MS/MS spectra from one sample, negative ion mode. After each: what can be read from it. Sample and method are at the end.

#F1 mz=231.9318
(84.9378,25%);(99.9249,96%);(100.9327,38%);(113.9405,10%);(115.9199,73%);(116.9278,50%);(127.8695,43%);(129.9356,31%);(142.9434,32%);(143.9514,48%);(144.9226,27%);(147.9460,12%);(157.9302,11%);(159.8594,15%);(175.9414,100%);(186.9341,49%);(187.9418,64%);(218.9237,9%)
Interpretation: Reads as inorganic or metal-containing ion. Retention time: 17.6 min.

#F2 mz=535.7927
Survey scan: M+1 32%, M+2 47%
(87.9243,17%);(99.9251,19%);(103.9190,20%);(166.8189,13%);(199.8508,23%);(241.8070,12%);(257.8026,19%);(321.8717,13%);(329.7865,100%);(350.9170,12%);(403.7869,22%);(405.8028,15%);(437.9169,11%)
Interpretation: Reads as inorganic or metal-containing ion. Retention time: 17.6 min.

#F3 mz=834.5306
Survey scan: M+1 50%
(60.9412,35%);(78.9581,35%);(84.1130,12%);(152.9956,56%) <C3H6O5P->;(283.2644,100%) <C18H35O2->;(419.2564,15%);(701.8489,21%)
Interpretation: Ion C46H77NO10P-, likely [M-H]- of C46H78NO10P; structure open. Likely class: Glycerophospholipids. A better scan would help confirm this. Retention time: 17.7 min.

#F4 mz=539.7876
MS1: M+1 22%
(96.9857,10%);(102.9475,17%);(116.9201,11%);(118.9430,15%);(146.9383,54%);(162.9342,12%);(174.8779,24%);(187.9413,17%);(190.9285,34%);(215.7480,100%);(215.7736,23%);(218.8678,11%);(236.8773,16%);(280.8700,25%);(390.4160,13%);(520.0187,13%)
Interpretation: Reads as inorganic or metal-containing ion. Retention time: 17.8 min.

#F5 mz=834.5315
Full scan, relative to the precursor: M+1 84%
(152.9954,43%);(194.0013,19%) <C8H5NO3P->;(218.9917,75%) <C3H8O9P->;(283.2651,100%) <C18H35O2->;(452.8809,18%)
Interpretation: Ion C46H77NO10P-, likely [M-H]- of C46H78NO10P; structure open. Likely class: Glycerophospholipids. A better scan would help confirm this. Retention time: 17.9 min.

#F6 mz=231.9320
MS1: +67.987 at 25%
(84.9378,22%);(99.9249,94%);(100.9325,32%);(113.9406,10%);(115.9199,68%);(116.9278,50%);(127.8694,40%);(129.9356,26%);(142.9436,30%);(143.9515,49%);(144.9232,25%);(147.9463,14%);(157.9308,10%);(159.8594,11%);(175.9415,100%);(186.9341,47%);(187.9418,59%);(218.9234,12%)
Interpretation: Reads as inorganic or metal-containing ion. Retention time: 18.0 min.

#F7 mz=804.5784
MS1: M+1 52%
(114.8995,16%);(151.0694,13%);(216.9957,56%);(217.0220,62%);(255.2337,57%) <C16H31O2->;(260.7739,13%);(281.2491,100%) <C18H33O2->
Interpretation: Likely the lipid PC 34:1 (C42H82NO8P, [M+HCOO]-). Retention time: 18.0 min.

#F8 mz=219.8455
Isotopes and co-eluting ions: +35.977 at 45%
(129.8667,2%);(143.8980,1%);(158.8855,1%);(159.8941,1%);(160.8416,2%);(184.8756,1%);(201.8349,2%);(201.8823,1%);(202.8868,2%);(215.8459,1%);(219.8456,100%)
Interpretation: Reads as inorganic or metal-containing ion. Retention time: 18.3 min.

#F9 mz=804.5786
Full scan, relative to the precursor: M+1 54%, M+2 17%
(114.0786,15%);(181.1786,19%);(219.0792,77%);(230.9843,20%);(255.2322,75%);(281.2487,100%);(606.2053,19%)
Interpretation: Best ion formula, uncertain: C43H83NO10P-. A better scan would help confirm this. Retention time: 18.4 min.

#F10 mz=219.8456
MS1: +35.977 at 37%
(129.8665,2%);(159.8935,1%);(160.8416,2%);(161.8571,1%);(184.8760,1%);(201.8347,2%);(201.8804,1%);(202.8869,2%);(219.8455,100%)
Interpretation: Reads as inorganic or metal-containing ion. Retention time: 19.1 min.

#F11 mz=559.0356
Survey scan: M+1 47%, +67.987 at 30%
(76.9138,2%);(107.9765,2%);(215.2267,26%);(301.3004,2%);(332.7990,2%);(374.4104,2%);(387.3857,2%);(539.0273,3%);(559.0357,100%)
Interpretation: Reads as inorganic or metal-containing ion. A better scan would help confirm this. Retention time: 19.1 min.

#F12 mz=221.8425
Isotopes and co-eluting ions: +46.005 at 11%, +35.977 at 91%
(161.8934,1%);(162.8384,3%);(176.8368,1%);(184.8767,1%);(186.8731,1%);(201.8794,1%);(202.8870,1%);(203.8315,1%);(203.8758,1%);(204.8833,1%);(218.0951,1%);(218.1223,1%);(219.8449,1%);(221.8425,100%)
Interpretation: Reads as inorganic or metal-containing ion. Retention time: 19.5 min.

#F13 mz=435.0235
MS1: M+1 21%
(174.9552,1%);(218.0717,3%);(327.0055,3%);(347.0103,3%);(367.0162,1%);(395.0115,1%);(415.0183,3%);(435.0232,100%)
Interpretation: Best ion formula, uncertain: C16H13BrFN6O3-. Retention time: 19.6 min.

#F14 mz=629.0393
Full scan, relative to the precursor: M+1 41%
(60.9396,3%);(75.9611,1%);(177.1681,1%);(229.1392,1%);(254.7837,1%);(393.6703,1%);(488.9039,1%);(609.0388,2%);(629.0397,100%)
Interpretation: Reads as inorganic or metal-containing ion. Retention time: 19.7 min.

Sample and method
Organism: Danio rerio
Instrument: Thermo Q Exactive HF-X Orbitrap
Time: 4 weeks
Method: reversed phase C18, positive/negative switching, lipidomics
Material: muscle
Genotype: wild type
Sample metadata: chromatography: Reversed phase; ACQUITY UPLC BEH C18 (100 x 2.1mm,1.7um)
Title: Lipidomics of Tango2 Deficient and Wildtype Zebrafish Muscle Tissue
